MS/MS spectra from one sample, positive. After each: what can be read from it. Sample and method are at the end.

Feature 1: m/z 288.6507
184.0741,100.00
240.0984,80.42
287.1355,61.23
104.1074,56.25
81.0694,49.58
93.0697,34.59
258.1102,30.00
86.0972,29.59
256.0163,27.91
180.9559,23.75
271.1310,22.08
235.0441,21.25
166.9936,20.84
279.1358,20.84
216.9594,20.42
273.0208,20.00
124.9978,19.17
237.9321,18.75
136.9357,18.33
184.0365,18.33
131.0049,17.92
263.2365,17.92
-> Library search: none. Formula: undetermined. RT = 233 s

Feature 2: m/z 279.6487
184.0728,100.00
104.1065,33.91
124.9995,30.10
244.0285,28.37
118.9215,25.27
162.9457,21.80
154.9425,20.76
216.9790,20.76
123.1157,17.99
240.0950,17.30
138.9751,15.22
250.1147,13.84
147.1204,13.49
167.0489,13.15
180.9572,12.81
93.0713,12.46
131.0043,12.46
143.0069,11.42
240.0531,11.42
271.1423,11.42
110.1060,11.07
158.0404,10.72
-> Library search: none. Formula: undetermined. RT = 234 s

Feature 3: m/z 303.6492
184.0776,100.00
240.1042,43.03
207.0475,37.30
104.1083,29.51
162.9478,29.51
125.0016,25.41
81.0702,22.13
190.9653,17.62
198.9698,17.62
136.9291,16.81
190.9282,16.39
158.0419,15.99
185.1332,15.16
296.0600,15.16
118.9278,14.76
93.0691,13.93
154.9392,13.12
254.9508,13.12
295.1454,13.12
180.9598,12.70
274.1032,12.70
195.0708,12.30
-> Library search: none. Formula: undetermined. RT = 234 s

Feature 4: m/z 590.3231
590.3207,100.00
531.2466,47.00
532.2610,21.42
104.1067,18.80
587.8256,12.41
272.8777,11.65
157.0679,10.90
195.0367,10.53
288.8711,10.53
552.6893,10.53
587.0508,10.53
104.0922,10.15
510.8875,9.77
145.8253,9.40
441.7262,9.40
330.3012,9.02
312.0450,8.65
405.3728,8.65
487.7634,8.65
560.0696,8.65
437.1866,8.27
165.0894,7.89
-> Tentatively the lipid LPC 22:6 (C30H50NO7P, [M+Na]+). RT = 235 s

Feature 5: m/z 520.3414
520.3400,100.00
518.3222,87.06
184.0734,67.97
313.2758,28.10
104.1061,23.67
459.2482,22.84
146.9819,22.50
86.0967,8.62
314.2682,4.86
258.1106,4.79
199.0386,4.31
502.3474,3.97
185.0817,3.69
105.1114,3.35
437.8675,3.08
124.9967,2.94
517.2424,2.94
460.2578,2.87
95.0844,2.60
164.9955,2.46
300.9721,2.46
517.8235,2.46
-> Composition C26H51NO7P+; not identified further. RT = 238 s

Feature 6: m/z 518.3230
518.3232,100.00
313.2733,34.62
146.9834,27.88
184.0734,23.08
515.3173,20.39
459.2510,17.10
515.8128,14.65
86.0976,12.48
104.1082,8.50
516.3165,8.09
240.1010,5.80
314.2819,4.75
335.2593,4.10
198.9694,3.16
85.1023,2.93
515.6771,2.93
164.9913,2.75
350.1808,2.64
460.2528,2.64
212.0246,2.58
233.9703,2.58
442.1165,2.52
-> Likely the lipid LPC 16:0 (C24H50NO7P, [M+Na]+). RT = 240 s.
Peak assignments: 85.1023 C6H13+; 86.0976 C5H12N+; 104.1082 C5H14NO+; 313.2733 C19H37O3+; 335.2593 C21H35O3+; 459.2510 C21H41NaO7P+ (C3H9N lost); 518.3232 precursor

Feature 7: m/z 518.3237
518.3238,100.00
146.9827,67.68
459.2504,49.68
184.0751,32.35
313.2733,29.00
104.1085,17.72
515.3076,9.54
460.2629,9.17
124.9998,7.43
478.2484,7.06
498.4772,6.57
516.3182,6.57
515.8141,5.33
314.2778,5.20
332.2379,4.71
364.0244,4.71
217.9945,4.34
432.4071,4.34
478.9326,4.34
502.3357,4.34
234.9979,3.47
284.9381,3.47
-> Likely the lipid LPC 16:0 (C24H50NO7P, [M+Na]+). RT = 241 s.
Peak assignments: 104.1085 C5H14NO+; 146.9827 C2H5NaO4P+; 234.9979 C5H9NaO7P+; 313.2733 C19H37O3+; 332.2379 C17H35NO3P+; 459.2504 C21H41NaO7P+ (C3H9N lost)

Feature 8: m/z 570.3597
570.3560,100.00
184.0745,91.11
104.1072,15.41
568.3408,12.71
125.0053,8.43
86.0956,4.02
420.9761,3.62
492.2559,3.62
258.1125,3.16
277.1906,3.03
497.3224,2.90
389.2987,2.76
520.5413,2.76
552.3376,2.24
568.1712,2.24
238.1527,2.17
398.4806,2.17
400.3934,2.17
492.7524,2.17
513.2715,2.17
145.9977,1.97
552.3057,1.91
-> Tentatively the lipid LPC 22:5 (C30H52NO7P, [M+H]+). RT = 242 s.
Peak assignments: 86.0956 C5H12N+; 104.1072 C5H14NO+; 184.0745 C5H15NO4P+; 570.3560 precursor

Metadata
Organism or sample type: Mus musculus
MS platform: Bruker impact HD (Q-TOF)
Material: serum
Time: embryonic day 17.5
Project: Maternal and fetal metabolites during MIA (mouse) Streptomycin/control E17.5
